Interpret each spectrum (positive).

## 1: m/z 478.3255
Medium (4-15%): m/z 102.0477; 106.9877 [C2H4O3P+]; 107.0849 [C8H11+]; 109.0987; 113.1073; 114.0646; 137.0975; 137.1262; 143.0751; 155.0803; 165.0324; 167.0605; 181.0206; 184.0735 [C12H10NO+]; 185.0725; 215.1237; 239.2329; 266.1065; 266.1295; 277.1151; 358.7082; 419.2470; 420.2578; 478.3262 [C24H49NO6P+ precursor]
Strong (15-50%): m/z 166.0600 [C9H10O3+•]; 240.0966 [C8H19NO5P+]
Very strong (above 50% of base peak): m/z 124.9985 [C2H6O4P+]; 163.0130 [C5H8O4P+]
Assignment: Ion formula probably C24H49NO6P+. This scan alone may not settle the call. Elutes at 2.5 min. Collision energy 35.8.

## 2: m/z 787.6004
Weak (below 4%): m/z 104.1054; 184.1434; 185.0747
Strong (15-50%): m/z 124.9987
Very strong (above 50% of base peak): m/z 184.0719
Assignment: Ion formula probably C44H85NO8P+. The selected precursor is its M+1 isotope peak. Elutes at 2.1 min. Collision energy 61.

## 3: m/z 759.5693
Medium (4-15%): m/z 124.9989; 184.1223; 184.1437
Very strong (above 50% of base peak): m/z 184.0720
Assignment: Probably PC 34:2, C42H80NO8P, as [M+H]+. The selected precursor is its M+1 isotope peak. Elutes at 2.4 min. Collision energy 58.3.

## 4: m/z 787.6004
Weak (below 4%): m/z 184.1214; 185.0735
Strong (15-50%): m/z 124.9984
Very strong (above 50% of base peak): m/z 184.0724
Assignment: Ion formula C44H85NO8P+; adduct and structure open. Class: Glycerophospholipids. The selected precursor is its M+1 isotope peak. Elutes at 2.9 min. Collision energy 61.

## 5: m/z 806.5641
Weak (below 4%): m/z 105.0585; 121.0989; 175.1419; 185.0772; 264.2693; 289.1721
Medium (4-15%): m/z 124.9976 [C2H6O4P+]; 146.9819 [C4H4O4P+]; 166.0614 [C5H13NO3P+]
Very strong (above 50% of base peak): m/z 184.0708 [C5H15NO4P+]
Assignment: C46H81NO8P+; most likely C46H80NO8P as [M+H]+. No structure assigned. Class: Glycerophospholipids. This scan alone may not settle the call. Elutes at 2.4 min. Collision energy 62.

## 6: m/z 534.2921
Weak (below 4%): m/z 140.1437; 156.0835; 163.1074; 267.0963; 277.2161; 477.3864; 532.2339
Medium (4-15%): m/z 116.1055 [C6H14NO+]; 184.0738 [C12H10NO+]; 245.1893
Very strong (above 50% of base peak): m/z 104.1055 [C5H14NO+]
Assignment: Probably LPC 16:0, C24H50NO7P, as [M+K]+. This ion alone may not settle the call. Elutes at 2.7 min. Collision energy 40.

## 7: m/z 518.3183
Weak (below 4%): m/z 101.1056; 105.0682; 109.1002; 115.0820; 143.0128; 147.0970; 147.9828; 238.1143; 314.2744; 441.2237
Medium (4-15%): m/z 105.1085; 125.0006; 142.1026; 459.2464
Strong (15-50%): m/z 146.9801 [C2H5NaO4P+]; 184.0718; 313.2704 [C19H37O3+]
Very strong (above 50% of base peak): m/z 104.1050 [C5H14NO+]
Assignment: Probably LPC 16:0, C24H50NO7P, as [M+Na]+. This ion alone may not settle the call. Elutes at 2.5 min. Collision energy 39.

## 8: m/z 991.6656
Weak (below 4%): m/z 163.0091
Medium (4-15%): m/z 113.0048; 146.9791 [C3HNO6+•]
Very strong (above 50% of base peak): m/z 104.1052 [C5H14NO+]; 124.9971 [C4HN2O3+]; 184.0702
Assignment: Ion formula probably C48H101N2O14P2+. Elutes at 2.9 min. Collision energy 77.

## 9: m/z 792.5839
Medium (4-15%): m/z 185.0754; 186.0766
Strong (15-50%): m/z 124.9983 [C2H6O4P+]
Very strong (above 50% of base peak): m/z 184.0715 [C5H15NO4P+]
Assignment: Probably PC O-38:6, C46H82NO7P, as [M+H]+. Elutes at 2.1 min. Collision energy 61.

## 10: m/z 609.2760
Medium (4-15%): m/z 123.1183; 124.9995; 132.0780; 144.0816; 163.0773; 169.0927; 173.0855; 175.0861; 178.0836; 188.1041; 200.1049; 224.1048; 224.1234; 227.1151; 289.0756; 327.0731; 336.1558; 365.1824; 385.1397; 393.1720; 397.2033; 448.1916
Strong (15-50%): m/z 192.1005; 236.1267
Very strong (above 50% of base peak): m/z 104.1052; 174.0897; 184.0718; 195.0639
Assignment: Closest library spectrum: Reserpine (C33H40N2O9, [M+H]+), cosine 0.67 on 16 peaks; too weak to name it. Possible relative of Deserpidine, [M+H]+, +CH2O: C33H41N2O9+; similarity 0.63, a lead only. Elutes at 2.8 min. Collision energy 46.

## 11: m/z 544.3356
Weak (below 4%): m/z 185.0771; 258.1115
Medium (4-15%): m/z 146.9801; 166.0610 [C5H13NO3P+]
Strong (15-50%): m/z 124.9977 [C2H6O4P+]
Very strong (above 50% of base peak): m/z 104.1053 [C5H14NO+]; 184.0714 [C5H15NO4P+]
Assignment: Probably LPC 20:4, C28H50NO7P, as [M+H]+. Elutes at 2.4 min. Collision energy 41.

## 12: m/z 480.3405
Weak (below 4%): m/z 123.1172; 136.9984; 182.0296; 200.0857; 218.9246; 268.1104; 269.1721; 352.2916; 420.2568; 435.2309; 478.3840
Medium (4-15%): m/z 106.9858; 110.1009; 125.9990; 164.0145; 167.0606; 240.0963 [C8H19NO5P+]; 283.2581; 419.2513; 478.3237; 480.3386 [C24H51NO6P+ precursor]
Strong (15-50%): m/z 163.0125; 166.0609 [C5H13NO3P+]; 181.0243 [C5H10O5P+]; 184.0709 [C5H15NO4P+]
Very strong (above 50% of base peak): m/z 104.1057 [C5H14NO+]; 124.9989 [C2H6O4P+]
Assignment: C24H51NO6P+; most likely C24H50NO6P as [M+H]+. No structure assigned. Elutes at 2.5 min. Collision energy 36.

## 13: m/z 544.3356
Weak (below 4%): m/z 105.0688; 105.1087; 109.0986; 391.9562
Medium (4-15%): m/z 146.9824 [C4H4O4P+]; 166.0610 [C5H13NO3P+]; 485.2576
Strong (15-50%): m/z 124.9976
Very strong (above 50% of base peak): m/z 104.1051 [C5H14NO+]; 184.0717 [C5H15NO4P+]
Assignment: Ion formula probably C28H51NO7P+. The call may need more than this one scan. Elutes at 2.9 min. Collision energy 41.

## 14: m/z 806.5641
Weak (below 4%): m/z 100.9756; 159.1131; 203.1769; 688.3336
Medium (4-15%): m/z 104.1052 [C5H14NO+]; 146.9806; 185.0730; 186.0743
Strong (15-50%): m/z 124.9973
Very strong (above 50% of base peak): m/z 184.0710 [C5H15NO4P+]
Assignment: C46H81NO8P+; most likely C46H80NO8P as [M+H]+. No structure assigned. Class: Glycerophospholipids. This scan alone may not settle the call. Elutes at 2.9 min. Collision energy 62.

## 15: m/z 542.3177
Weak (below 4%): m/z 100.0855; 105.1071; 111.0767; 115.0819; 120.9495; 147.1138; 161.0919; 166.0587; 171.1181; 175.1463; 185.0728; 284.3029; 311.2872; 312.2953; 337.2708; 340.3160
Medium (4-15%): m/z 101.0950 [C6H13O+]; 102.0889; 109.1005 [C8H13+]; 114.0642; 123.1153 [C9H15+]; 136.9184; 183.1685; 256.2632; 483.2414
Strong (15-50%): m/z 146.9801 [C2H5NaO4P+]; 184.0703 [C9H12O4+•]
Very strong (above 50% of base peak): m/z 104.1053 [C5H14NO+]
Assignment: Probably LPC 18:2, C26H50NO7P, as [M+Na]+. Elutes at 2.8 min. Collision energy 41.

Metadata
Organism or sample type: Homo sapiens
Mass spectrometer: Agilent 6550 QTOF
Material: follicular fluid
Clinical group: unexplained infertility
Method: HILIC positive mode
Sample: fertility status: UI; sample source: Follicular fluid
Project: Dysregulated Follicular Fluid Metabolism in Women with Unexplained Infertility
